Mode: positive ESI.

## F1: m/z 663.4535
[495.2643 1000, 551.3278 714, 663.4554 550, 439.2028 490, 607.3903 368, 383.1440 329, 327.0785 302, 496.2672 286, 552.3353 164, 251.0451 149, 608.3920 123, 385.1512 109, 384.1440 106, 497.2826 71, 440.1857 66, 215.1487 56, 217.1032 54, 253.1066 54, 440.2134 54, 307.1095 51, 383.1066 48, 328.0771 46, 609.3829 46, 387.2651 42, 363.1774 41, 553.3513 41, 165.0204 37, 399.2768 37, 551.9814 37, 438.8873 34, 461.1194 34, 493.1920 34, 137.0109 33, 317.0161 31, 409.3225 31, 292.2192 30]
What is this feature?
Likely Tris(2,4-di-tert-butylphenyl)phosphate, CC(C)(C)c1ccc(OP(=O)(Oc2ccc(C(C)(C)C)cc2C(C)(C)C)Oc2ccc(C(C)(C)C)cc2C(C)(C)C)c(C(C)(C)C)c1 (C42H63O4P, [M+H]+). Class: Organic phosphoric acids and derivatives. It comes off at 10.0 min.
Candidates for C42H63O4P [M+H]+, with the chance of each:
80% Tris(2,4-di-tert-butylphenyl)phosphate, CC(C)(C)c1ccc(OP(=O)(Oc2ccc(C(C)(C)C)cc2C(C)(C)C)Oc2ccc(C(C)(C)C)cc2C(C)(C)C)c(C(C)(C)C)c1
20% other

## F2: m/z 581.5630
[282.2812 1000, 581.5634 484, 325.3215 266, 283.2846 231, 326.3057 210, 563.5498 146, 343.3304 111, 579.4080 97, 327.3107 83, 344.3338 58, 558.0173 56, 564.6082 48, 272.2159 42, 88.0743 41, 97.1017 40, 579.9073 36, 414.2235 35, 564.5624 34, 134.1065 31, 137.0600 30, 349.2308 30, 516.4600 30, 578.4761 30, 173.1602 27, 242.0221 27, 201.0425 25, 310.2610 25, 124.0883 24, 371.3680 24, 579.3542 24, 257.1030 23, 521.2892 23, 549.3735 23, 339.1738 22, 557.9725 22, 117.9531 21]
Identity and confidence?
Tentative composition C36H73N2O3+. A better scan would help confirm this. It comes off at 10.1 min.

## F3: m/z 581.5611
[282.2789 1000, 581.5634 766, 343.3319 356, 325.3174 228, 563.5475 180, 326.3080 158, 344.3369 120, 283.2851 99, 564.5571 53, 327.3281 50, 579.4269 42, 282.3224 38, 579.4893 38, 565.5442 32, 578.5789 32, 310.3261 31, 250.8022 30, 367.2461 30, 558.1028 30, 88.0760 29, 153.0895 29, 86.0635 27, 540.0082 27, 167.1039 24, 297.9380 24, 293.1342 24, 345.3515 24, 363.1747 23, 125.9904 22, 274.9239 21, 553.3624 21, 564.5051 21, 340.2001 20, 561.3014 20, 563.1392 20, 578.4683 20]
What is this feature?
Tentative composition C36H73N2O3+. A better scan would help confirm this. It comes off at 10.1 min.

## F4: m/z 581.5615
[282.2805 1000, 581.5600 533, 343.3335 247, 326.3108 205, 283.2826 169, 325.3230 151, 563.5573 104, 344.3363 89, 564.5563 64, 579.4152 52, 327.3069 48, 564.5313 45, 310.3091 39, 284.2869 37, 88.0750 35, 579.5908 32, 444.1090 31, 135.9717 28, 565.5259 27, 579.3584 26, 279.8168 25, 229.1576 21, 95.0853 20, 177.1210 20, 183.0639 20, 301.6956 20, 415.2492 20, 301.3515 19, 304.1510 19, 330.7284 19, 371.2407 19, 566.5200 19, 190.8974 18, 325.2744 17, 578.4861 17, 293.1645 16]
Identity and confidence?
Tentative composition C36H73N2O3+. A better scan would help confirm this. It comes off at 10.1 min.

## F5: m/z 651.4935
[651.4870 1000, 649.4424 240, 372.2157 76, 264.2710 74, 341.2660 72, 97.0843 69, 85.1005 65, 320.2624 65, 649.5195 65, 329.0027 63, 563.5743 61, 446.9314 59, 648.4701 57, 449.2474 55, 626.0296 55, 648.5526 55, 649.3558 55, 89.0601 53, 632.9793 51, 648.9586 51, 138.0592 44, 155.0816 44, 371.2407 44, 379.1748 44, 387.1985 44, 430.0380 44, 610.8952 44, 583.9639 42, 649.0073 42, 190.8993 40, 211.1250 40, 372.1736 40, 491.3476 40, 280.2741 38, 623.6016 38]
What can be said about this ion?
By mass alone: 155.0816 C7H11N2O2+, 89.0601 C4H9O2+, 85.1005 C6H13+. It comes off at 10.3 min.

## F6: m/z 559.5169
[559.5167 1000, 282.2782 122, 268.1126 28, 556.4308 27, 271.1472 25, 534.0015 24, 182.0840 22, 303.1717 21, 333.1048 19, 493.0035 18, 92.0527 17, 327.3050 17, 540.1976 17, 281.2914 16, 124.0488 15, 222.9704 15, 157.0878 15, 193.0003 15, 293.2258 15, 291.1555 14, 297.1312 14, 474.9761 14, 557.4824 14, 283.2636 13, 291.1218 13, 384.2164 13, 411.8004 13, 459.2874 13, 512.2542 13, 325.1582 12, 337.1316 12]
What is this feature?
Tentative composition C34H68N2NaO2+. This ion alone may not settle the call. It comes off at 10.4 min.

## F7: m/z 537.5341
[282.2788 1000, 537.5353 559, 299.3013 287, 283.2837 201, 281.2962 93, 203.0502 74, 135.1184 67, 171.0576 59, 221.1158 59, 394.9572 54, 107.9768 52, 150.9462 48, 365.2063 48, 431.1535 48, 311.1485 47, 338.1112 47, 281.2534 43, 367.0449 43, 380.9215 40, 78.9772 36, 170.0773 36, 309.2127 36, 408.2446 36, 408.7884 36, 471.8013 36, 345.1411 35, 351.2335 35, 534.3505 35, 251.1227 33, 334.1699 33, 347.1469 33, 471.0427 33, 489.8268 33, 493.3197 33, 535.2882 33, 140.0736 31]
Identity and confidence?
Tentative composition C34H69N2O2+. It comes off at 10.4 min.
Candidates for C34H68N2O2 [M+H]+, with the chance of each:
38% N-[2-(hexadecanoylamino)ethyl]hexadecanamide, CCCCCCCCCCCCCCCC(=O)NCCNC(=O)CCCCCCCCCCCCCCC
62% other

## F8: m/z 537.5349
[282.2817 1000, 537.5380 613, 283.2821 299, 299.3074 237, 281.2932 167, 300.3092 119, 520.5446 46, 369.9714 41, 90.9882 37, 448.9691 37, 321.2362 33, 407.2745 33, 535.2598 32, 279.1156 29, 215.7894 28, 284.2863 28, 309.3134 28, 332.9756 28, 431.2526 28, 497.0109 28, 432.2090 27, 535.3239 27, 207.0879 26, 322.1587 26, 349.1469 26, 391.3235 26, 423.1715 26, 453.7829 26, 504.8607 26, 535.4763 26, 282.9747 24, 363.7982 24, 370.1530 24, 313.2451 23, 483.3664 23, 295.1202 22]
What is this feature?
Composition C34H69N2O2+; not identified further. A better scan would help confirm this. It comes off at 10.4 min.

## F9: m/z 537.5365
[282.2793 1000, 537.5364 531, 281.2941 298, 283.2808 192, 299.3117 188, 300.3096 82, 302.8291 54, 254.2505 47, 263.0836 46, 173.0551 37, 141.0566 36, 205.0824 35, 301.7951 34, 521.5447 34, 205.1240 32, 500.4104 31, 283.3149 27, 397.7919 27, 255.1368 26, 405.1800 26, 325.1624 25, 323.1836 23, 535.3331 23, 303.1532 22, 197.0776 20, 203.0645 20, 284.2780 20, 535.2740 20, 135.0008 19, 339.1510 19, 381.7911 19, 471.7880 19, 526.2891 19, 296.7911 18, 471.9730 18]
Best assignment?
Tentative composition C34H69N2O2+. A better scan would help confirm this. It comes off at 10.4 min.
Candidates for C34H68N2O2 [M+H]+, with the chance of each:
33% N-[2-(hexadecanoylamino)ethyl]hexadecanamide, CCCCCCCCCCCCCCCC(=O)NCCNC(=O)CCCCCCCCCCCCCCC
5% 2-hexyl-N-[2-(2-hexyldecanoylamino)ethyl]decanamide, CCCCCCCCC(CCCCCC)C(=O)NCCNC(=O)C(CCCCCC)CCCCCCCC
62% other

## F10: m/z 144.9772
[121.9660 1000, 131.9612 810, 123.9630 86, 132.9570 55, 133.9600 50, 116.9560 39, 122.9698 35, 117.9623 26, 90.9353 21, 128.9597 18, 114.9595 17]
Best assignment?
Likely inorganic or metal-containing ion. It comes off at 10.4 min.

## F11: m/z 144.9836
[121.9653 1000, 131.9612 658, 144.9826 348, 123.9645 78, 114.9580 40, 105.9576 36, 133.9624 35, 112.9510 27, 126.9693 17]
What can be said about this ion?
Likely inorganic or metal-containing ion. It comes off at 10.5 min.
